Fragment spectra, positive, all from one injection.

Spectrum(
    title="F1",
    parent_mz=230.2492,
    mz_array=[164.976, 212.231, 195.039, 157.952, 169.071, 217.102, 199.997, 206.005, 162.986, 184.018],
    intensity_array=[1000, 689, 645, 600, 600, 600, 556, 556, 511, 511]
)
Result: Best ion formula, uncertain: C14H32NO+. A better scan would help confirm this. It comes off at 323 s.

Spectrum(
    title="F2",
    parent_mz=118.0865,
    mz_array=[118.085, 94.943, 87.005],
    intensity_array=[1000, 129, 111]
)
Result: Best ion formula, uncertain: C5H12NO2+. A better scan would help confirm this. It comes off at 424 s.

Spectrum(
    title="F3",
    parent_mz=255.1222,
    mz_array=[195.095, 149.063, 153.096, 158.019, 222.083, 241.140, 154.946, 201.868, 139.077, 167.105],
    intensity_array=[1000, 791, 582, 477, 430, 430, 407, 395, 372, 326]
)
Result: Best ion formula, uncertain: C13H19O5+. A better scan would help confirm this. Some main peaks are unassigned, so the spectrum may be mixed. It comes off at 356 s.

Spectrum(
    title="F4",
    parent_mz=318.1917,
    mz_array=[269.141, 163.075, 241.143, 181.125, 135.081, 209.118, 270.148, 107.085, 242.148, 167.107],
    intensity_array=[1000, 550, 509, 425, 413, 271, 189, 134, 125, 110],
    assignment=["", "C10H11O2+", "C13H21O4+ (C2H7NO2 lost)", "", "C9H11O+", "C12H17O3+", "", "C8H11+", "", "C10H15O2+"]
)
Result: Ion C15H28NO6+, likely [M+NH4]+ of C15H24O6; structure open. A better scan would help confirm this. Confidence 0.92. It comes off at 343 s.

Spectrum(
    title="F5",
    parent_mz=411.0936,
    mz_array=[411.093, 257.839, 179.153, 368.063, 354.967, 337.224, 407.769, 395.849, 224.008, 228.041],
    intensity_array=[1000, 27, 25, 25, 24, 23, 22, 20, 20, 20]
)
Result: Best ion formula, uncertain: C22H16N2NaO5+. A better scan would help confirm this. It comes off at 480 s.

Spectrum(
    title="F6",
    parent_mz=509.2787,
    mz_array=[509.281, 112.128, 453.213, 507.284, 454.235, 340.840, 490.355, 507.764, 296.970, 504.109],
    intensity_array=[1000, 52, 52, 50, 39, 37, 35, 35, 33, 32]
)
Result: Best ion formula, uncertain: C29H43NaO4P+. Another ion of the same compound would help confirm this. It comes off at 537 s.

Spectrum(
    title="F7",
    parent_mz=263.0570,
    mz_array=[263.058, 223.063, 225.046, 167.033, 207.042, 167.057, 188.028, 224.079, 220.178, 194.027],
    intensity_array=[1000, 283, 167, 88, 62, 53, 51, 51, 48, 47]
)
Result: Reads as siloxane background ion. A better scan would help confirm this. Confidence 0.93. It comes off at 287 s.

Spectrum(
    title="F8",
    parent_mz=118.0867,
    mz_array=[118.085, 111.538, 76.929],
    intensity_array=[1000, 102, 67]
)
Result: Composition C5H12NO2+; not identified further. A better scan would help confirm this. It comes off at 431 s.

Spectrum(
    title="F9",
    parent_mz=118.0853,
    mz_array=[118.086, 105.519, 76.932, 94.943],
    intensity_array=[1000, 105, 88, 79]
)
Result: Best ion formula, uncertain: C5H12NO2+. A better scan would help confirm this. It comes off at 456 s.

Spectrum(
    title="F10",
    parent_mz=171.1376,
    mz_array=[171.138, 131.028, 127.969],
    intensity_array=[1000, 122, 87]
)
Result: Best ion formula, uncertain: C10H19O2+. Possibly formed in the source. It comes off at 590 s.

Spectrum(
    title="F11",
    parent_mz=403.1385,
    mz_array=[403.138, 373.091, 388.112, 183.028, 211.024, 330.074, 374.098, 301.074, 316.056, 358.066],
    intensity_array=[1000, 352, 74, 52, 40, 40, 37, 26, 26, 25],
    assignment=["C21H23O8+ (precursor)", "C19H17O8+ (C2H6 lost)", "", "C8H7O5+", "C9H7O6+", "", "", "", "", ""]
)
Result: Tentatively Nobiletin, COc1ccc(-c2cc(=O)c3c(OC)c(OC)c(OC)c(OC)c3o2)cc1OC or a related isomer (C21H22O8, [M+H]+). Confidence 0.68. It comes off at 315 s.
Candidates for C21H22O8 [M+H]+, with the chance of each: Nobiletin, COc1ccc(-c2cc(=O)c3c(OC)c(OC)c(OC)c(OC)c3o2)cc1OC, p=0.26; COc1ccc(OC)c(-c2cc(=O)c3c(OC)c(OC)c(OC)c(OC)c3o2)c1, p=0.08; Hexamethylquercetagetin, COc1ccc(-c2oc3cc(OC)c(OC)c(OC)c3c(=O)c2OC)cc1OC, p=0.04; none of these, p=0.62

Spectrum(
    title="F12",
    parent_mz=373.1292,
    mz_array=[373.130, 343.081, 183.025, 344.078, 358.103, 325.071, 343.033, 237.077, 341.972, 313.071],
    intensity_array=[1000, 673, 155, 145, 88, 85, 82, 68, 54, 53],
    assignment=["C20H21O7+ (precursor)", "C18H15O7+ (C2H6 lost)", "", "", "", "C18H13O6+ (C2H8O lost)", "", "", "", "C17H13O6+ (C3H8O lost)"]
)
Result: Tentatively Tangeritin, COc1ccc(-c2cc(=O)c3c(OC)c(OC)c(OC)c(OC)c3o2)cc1 or a related isomer (C20H20O7, [M+H]+). Confidence 0.56. It comes off at 342 s.
Candidates for C20H20O7 [M+H]+, with the chance of each: Tangeritin, COc1ccc(-c2cc(=O)c3c(OC)c(OC)c(OC)c(OC)c3o2)cc1, p=0.26; Auranetin, COc1ccc(-c2oc3c(OC)c(OC)c(OC)cc3c(=O)c2OC)cc1, p=0.04; none of these, p=0.70

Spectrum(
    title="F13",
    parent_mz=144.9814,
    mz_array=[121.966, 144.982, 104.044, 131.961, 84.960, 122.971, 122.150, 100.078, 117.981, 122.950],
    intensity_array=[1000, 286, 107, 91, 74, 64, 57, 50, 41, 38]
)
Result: Reads as inorganic or metal-containing ion. Confidence 0.80. It comes off at 545 s.

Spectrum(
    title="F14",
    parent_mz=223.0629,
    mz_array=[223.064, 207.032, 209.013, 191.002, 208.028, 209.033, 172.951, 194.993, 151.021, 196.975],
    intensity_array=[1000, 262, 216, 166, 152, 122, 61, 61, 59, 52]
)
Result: Reads as siloxane background ion. A better scan would help confirm this. Confidence 0.93. It comes off at 397 s.

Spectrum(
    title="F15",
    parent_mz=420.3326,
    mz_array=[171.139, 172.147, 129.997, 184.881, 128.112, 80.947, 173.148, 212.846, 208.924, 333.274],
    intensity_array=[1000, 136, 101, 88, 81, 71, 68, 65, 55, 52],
    assignment=["C10H19O2+", "", "", "", "", "", "", "", "", ""]
)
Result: Best ion formula, uncertain: C22H46NO6+. Another ion of the same compound would help confirm this. Confidence 0.76. It comes off at 591 s.

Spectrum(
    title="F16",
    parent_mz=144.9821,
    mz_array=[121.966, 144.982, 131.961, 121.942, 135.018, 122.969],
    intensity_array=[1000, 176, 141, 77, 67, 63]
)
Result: Best ion formula, uncertain: C2H7ClO3P+. Some main peaks are unassigned, so the spectrum may be mixed. It comes off at 512 s.

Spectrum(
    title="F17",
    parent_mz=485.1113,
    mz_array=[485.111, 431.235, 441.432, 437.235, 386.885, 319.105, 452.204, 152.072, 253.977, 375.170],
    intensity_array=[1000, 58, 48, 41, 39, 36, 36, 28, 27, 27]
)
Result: Best ion formula, uncertain: C23H21F3N2NaO3S+. Another ion of the same compound would help confirm this. It comes off at 554 s.

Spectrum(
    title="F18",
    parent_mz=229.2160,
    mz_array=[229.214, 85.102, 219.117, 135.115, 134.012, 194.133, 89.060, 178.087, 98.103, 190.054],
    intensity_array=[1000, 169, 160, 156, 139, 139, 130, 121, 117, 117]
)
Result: Best ion formula, uncertain: C14H29O2+. It comes off at 541 s.

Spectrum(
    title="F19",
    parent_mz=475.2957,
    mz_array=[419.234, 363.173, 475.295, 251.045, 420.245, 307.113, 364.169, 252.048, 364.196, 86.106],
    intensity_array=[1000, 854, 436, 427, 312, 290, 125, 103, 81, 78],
    assignment=["C24H36O4P+ (C4H8 lost)", "C20H28O4P+", "C28H44O4P+ (precursor)", "C12H12O4P+", "", "", "", "", "", ""]
)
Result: Tentatively bis(2,4-ditert-butylphenyl) hydrogen phosphate, CC(C)(C)c1ccc(OP(=O)(O)Oc2ccc(C(C)(C)C)cc2C(C)(C)C)c(C(C)(C)C)c1 (C28H43O4P, [M+H]+). A better scan would help confirm this. Confidence 0.53. It comes off at 562 s.
Candidates for C28H43O4P [M+H]+, with the chance of each: bis(2,4-ditert-butylphenyl) hydrogen phosphate, CC(C)(C)c1ccc(OP(=O)(O)Oc2ccc(C(C)(C)C)cc2C(C)(C)C)c(C(C)(C)C)c1, p=0.53; bis(3,5-ditert-butylphenyl) hydrogen phosphate, CC(C)(C)c1cc(OP(=O)(O)Oc2cc(C(C)(C)C)cc(C(C)(C)C)c2)cc(C(C)(C)C)c1, p=0.03; none of these, p=0.44

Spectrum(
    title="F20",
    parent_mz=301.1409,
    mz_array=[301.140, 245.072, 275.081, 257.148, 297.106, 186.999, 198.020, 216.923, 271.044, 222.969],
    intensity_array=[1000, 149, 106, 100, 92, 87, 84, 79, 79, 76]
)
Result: Best ion formula, uncertain: C16H22NaO4+. It comes off at 471 s.

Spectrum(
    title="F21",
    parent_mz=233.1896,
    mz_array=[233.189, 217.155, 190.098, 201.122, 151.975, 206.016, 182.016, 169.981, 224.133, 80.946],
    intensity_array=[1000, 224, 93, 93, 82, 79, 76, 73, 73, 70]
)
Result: Best ion formula, uncertain: C16H25O+. A better scan would help confirm this. It comes off at 524 s.

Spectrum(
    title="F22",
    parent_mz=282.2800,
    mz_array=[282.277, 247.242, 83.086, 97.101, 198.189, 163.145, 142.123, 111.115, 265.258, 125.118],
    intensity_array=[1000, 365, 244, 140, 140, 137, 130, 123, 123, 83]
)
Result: Ion C18H36NO+, likely [M+H]+ of C18H35NO; structure open. It comes off at 566 s.

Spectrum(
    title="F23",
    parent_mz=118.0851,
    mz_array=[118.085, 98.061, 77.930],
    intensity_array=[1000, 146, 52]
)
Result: Best ion formula, uncertain: C5H12NO2+. A better scan would help confirm this. It comes off at 571 s.

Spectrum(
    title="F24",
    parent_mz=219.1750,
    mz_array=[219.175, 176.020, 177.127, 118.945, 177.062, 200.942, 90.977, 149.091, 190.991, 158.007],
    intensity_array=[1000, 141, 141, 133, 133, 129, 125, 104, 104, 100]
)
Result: Best ion formula, uncertain: C15H23O+. A better scan would help confirm this. It comes off at 456 s.

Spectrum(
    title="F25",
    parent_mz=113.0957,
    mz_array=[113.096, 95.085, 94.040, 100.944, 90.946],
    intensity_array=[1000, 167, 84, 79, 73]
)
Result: Ion C7H13O+, likely [M+H]+ of C7H12O; structure open. It comes off at 373 s.

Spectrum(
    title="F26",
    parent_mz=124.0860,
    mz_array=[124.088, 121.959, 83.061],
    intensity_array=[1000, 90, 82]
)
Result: Composition C6H10N3+; not identified further. A better scan would help confirm this. It comes off at 583 s.

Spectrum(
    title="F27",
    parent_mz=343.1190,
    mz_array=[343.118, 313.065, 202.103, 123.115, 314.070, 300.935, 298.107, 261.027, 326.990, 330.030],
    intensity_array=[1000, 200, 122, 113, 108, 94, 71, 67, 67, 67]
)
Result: Composition C19H19O6+; not identified further. A better scan would help confirm this. It comes off at 293 s.

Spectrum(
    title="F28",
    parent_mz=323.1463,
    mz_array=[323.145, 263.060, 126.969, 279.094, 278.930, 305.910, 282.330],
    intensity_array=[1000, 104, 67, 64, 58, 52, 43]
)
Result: Best ion formula, uncertain: C15H24NaO6+. Another ion of the same compound would help confirm this. It comes off at 366 s.

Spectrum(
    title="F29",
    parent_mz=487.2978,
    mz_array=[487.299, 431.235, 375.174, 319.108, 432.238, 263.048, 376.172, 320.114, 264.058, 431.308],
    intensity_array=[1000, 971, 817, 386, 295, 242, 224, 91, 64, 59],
    assignment=["C29H44O4P+ (precursor)", "C25H36O4P+ (C4H8 lost)", "C21H28O4P+", "C17H20O4P+", "", "", "", "", "", ""]
)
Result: Tentatively CC(C)(C)c1cc2c(c(C(C)(C)C)c1)OP(=O)(O)Oc1c(cc(C(C)(C)C)cc1C(C)(C)C)C2 (C29H43O4P, [M+H]+). Confidence 0.54. It comes off at 535 s.
Candidates for C29H43O4P [M+H]+, with the chance of each: CC(C)(C)c1cc2c(c(C(C)(C)C)c1)OP(=O)(O)Oc1c(cc(C(C)(C)C)cc1C(C)(C)C)C2, p=0.54; COP1(=O)Oc2c(cc(C(C)(C)C)cc2C(C)(C)C)-c2cc(C(C)(C)C)cc(C(C)(C)C)c2O1, p=0.03; CC(C)(C)c1cc(C(C)(C)C)c2cc1Cc1cc(c(C(C)(C)C)cc1C(C)(C)C)OP(=O)(O)O2, p=0.03; none of these, p=0.40

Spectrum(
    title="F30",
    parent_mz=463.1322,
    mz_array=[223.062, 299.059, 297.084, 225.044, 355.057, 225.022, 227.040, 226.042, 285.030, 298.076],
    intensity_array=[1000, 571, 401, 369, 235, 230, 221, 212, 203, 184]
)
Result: Formula: undetermined. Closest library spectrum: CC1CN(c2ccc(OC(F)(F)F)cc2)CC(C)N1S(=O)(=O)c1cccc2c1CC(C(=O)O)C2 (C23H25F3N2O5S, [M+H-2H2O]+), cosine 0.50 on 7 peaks; too weak to name it. It comes off at 555 s.

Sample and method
Mass spectrometer: maXis 4G
Run type: blank
Study: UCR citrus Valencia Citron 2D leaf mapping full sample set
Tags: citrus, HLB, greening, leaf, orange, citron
